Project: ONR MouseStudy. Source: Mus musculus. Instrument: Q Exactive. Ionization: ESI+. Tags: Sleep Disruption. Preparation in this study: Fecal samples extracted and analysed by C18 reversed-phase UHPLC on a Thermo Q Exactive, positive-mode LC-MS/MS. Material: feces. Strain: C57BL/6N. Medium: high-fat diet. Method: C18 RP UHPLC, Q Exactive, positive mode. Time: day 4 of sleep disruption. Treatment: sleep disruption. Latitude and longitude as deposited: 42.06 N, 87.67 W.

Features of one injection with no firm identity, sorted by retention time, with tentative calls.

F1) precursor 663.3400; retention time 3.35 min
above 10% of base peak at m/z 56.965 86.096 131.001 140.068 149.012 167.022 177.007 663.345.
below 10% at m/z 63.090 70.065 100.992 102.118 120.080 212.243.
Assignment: Small ions: 120.080 C8H10N+, 86.096 C5H12N+, 70.065 C4H8N+. Often a marker: 86.096 (leucine or isoleucine immonium); isomers are possible.

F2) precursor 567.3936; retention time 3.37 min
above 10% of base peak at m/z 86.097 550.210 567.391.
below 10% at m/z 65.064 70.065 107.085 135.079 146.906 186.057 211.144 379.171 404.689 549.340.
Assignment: Small ions: 107.085 C8H11+, 86.097 C5H12N+, 70.065 C4H8N+. Often a marker: 86.097 (leucine or isoleucine immonium), 70.065 (proline immonium); isomers are possible.

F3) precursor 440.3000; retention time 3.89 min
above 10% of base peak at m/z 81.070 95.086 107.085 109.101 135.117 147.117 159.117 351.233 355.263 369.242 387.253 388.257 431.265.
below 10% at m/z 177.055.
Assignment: C24H42NO6+; most likely C24H38O6 as [M+NH4]+. No structure assigned.
Peak formulas, by exact mass: 81.070: C6H9+; 95.086: C7H11+; 107.085: C8H11+; 109.101: C8H13+; 135.117: C10H15+; 147.117: C11H15+; 159.117: C12H15+; 177.055: C10H9O3+; 351.233: C24H31O2+; 369.242: C24H33O3+; 387.253: C24H35O4+
Structure candidates for C24H38O6 [M+NH4]+, most likely first: CC(CCC(=O)O)C1CCC2C3C(O)CC4CC(O)CCC4(C)C3CC(=O)OC12C 0.23; CC(CCC(=O)O)C1CCC2C3C(O)CC4CC(O)CCC4(C)C3(O)CC(=O)C12C 0.12; other 0.65

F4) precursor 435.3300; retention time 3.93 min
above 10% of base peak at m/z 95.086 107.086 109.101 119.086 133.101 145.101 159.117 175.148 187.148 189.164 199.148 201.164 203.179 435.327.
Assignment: Ranked ion formulas (unconfirmed): C23H47O7+ (score 0.58, explains 96%); C27H47O2S+ (score 0.09, explains 100%). The first would be C23H46O7 as [M+H]+. If C23H47O7+: fragments: 203.179 C15H23+, 201.164 C15H21+, 199.148 C15H19+, 189.164 C14H21+, 187.148 C14H19+, 175.148 C13H19+, 159.117 C12H15+, 145.101 C11H13+, 133.101 C10H13+, 119.086 C9H11+, 109.101 C8H13+, 107.086 C8H11+, 95.086 C7H11+.

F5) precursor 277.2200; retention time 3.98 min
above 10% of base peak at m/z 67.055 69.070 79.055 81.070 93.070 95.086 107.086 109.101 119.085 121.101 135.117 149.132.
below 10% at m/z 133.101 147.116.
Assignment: Small ions: 69.070 C5H9+, 67.055 C5H7+. Ranked ion formulas (unconfirmed): C15H33O2S+ (score 0.15, explains 100%).

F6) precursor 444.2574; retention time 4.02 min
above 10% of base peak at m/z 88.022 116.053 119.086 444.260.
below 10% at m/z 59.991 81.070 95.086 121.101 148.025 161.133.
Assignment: Small ions: 119.086 C9H11+. Ranked ion formulas (unconfirmed): C26H38NO3S+ (score 0.20, explains 79%).

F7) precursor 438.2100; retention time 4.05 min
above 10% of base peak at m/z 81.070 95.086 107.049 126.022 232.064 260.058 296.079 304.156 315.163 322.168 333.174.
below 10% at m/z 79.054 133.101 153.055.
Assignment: Small ions: 133.101 C10H13+, 95.086 C7H11+, 81.070 C6H9+, 79.054 C6H7+.

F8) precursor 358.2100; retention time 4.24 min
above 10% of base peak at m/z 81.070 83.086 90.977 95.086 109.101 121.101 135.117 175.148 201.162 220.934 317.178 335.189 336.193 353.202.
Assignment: Small ions: 135.117 C10H15+, 121.101 C9H13+, 109.101 C8H13+, 95.086 C7H11+, 83.086 C6H11+, 81.070 C6H9+.

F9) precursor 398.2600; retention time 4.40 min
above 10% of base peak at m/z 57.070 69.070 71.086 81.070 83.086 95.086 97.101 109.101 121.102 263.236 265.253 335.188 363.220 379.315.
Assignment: Small ions: 121.102 C9H13+, 109.101 C8H13+, 97.101 C7H13+, 95.086 C7H11+, 83.086 C6H11+, 81.070 C6H9+, 71.086 C5H11+, 69.070 C5H9+, 57.070 C4H9+.

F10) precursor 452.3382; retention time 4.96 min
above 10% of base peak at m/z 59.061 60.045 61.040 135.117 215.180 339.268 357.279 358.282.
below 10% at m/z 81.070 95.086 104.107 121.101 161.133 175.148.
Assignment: Tentatively CC(=O)OC1CC2CC(O)CCC2(C)C2CCC3(C)C(C(C)CCC(=O)O)CCC3C12 or a related isomer (C26H42O5, [M+NH4]+).
Peak formulas, by exact mass: 81.070: C6H9+; 95.086: C7H11+; 121.101: C9H13+; 135.117: C10H15+; 161.133: C12H17+; 175.148: C13H19+; 215.180: C16H23+; 339.268: C24H35O+; 357.279: C24H37O2+
Structure candidates for C26H42O5 [M+NH4]+, most likely first: CC(=O)OC1CCC2(C)C(CCC3C2CC(O)C2(C)C(C(C)CCC(=O)O)CCC32)C1 0.25; CC(=O)OC1CCC2(C)C(C1)CC(O)C1C2CCC2(C)C(C(C)CCC(=O)O)CCC12 0.13; CC(=O)OC1CC2CC(O)CCC2(C)C2CCC3(C)C(C(C)CCC(=O)O)CCC3C12 0.13; CC(=O)OC1CC2C(CCC3CC(O)CCC32C)C2CCC(C(C)CCC(=O)O)C12C 0.07; other 0.42

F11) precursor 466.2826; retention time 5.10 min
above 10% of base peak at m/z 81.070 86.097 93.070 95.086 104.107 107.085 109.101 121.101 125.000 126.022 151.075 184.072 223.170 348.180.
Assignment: Small ions: 121.101 C9H13+, 109.101 C8H13+, 107.085 C8H11+, 104.107 C5H14NO+, 95.086 C7H11+, 93.070 C7H9+, 86.097 C5H12N+, 81.070 C6H9+. Often a marker: 104.107 (choline); isomers are possible.

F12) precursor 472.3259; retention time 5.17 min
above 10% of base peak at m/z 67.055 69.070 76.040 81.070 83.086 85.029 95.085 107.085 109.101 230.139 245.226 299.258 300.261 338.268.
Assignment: Ranked ion formulas (unconfirmed): C25H46NO7+ (score 0.62, explains 96%). If C25H46NO7+: main product ions: 338.268 C20H36NO3+, 299.258 C18H35O3+, 245.226 C18H29+, 230.139 C11H20NO4+, 109.101 C8H13+, 107.085 C8H11+, 95.085 C7H11+, 85.029 C4H5O2+, 83.086 C6H11+, 81.070 C6H9+, 69.070 C5H9+, 67.055 C5H7+.

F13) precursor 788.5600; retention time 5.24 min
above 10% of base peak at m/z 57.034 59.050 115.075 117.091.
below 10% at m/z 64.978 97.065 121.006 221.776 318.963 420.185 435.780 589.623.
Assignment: Small ions: 59.050 C3H7O+, 57.034 C3H5O+.

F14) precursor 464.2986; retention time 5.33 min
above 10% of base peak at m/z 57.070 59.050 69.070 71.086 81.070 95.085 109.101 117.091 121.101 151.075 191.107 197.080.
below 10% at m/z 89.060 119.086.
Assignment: Tentative composition C26H42NO6+. This scan alone may not settle the call.
Peak formulas, by exact mass: 57.070: C4H9+; 59.050: C3H7O+; 69.070: C5H9+; 71.086: C5H11+; 81.070: C6H9+; 95.085: C7H11+; 109.101: C8H13+; 117.091: C6H13O2+; 119.086: C9H11+; 121.101: C9H13+; 151.075: C9H11O2+; 191.107: C12H15O2+; 197.080: C10H13O4+

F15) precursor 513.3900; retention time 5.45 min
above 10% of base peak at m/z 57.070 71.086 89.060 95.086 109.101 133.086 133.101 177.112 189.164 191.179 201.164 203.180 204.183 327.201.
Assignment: Small ions: 133.101 C10H13+, 109.101 C8H13+, 95.086 C7H11+, 89.060 C4H9O2+, 71.086 C5H11+, 57.070 C4H9+. Often a marker: 89.060 (polyethylene glycol unit); isomers are possible. Ranked ion formulas (unconfirmed): C28H53N2O6+ (score 0.36, explains 93%).

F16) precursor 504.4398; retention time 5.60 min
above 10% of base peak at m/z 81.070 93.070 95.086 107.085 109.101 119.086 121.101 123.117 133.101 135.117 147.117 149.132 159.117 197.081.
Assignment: C32H58NO3+; most likely C32H54O3 as [M+NH4]+. No structure assigned. This scan alone may not settle the call.
Peak formulas, by exact mass: 81.070: C6H9+; 93.070: C7H9+; 95.086: C7H11+; 107.085: C8H11+; 109.101: C8H13+; 119.086: C9H11+; 121.101: C9H13+; 123.117: C9H15+; 133.101: C10H13+; 135.117: C10H15+; 147.117: C11H15+; 149.132: C11H17+; 159.117: C12H15+

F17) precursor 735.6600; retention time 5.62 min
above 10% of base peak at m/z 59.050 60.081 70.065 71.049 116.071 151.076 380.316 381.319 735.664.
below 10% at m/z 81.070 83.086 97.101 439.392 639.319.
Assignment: Small ions: 116.071 C5H10NO2+, 97.101 C7H13+, 83.086 C6H11+, 81.070 C6H9+, 70.065 C4H8N+, 60.081 C3H10N+, 59.050 C3H7O+. Often a marker: 70.065 (proline immonium); isomers are possible. Ranked ion formulas (unconfirmed): C45H87N2O5+ (score 0.20, explains 78%).

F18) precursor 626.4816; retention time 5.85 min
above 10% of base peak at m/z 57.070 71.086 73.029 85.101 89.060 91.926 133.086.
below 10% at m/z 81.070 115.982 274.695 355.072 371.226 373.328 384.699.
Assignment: Tentative composition C32H68NO10+.
Peak formulas, by exact mass: 57.070: C4H9+; 71.086: C5H11+; 73.029: C3H5O2+; 81.070: C6H9+; 85.101: C6H13+; 89.060: C4H9O2+; 133.086: C6H13O3+; 371.226: C16H35O9+
Structure candidates for C32H64O10 [M+NH4]+, most likely first: CCCCCCCCCCCCCCCC(=O)OCCOCCOCCOCCOCCOCCOCCOCCO 0.07; CCCCCCCCCCCCCOCCOCCOCCOCCOCCOCCOCCOCCC(=O)OCC 0.05; other 0.88

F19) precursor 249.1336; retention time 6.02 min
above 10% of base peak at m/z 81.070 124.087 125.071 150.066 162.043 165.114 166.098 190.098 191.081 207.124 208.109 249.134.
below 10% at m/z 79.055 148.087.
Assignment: Losses from the precursor: C2H2O to 207.124. Ranked ion formulas (unconfirmed): C12H17N4O2+ (score 0.71, explains 92%). If C12H17N4O2+: peaks explained: 208.109 C10H14N3O2+, 207.124 C10H15N4O+, 191.081 C10H11N2O2+, 190.098 C10H12N3O+, 166.098 C8H12N3O+, 165.114 C8H13N4+, 150.066 C7H8N3O+, 148.087 C8H10N3+, 125.071 C6H9N2O+, 124.087 C6H10N3+, 81.070 C6H9+, 79.055 C6H7+. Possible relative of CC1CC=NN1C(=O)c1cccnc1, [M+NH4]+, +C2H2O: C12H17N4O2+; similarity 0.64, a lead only.

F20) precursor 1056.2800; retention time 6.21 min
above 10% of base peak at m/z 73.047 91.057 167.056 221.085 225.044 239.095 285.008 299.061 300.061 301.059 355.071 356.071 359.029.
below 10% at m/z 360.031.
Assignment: Reads as siloxane background ion.

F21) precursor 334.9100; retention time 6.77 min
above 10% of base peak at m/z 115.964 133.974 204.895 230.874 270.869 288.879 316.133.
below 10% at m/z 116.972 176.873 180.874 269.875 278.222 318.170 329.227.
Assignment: Reads as inorganic or metal-containing ion.

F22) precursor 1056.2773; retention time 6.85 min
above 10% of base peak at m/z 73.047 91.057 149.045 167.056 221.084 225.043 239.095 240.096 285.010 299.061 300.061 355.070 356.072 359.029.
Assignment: Reads as siloxane background ion.

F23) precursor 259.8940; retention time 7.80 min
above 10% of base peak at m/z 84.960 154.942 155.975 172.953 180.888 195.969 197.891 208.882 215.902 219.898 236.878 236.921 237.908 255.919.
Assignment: Reads as inorganic or metal-containing ion.
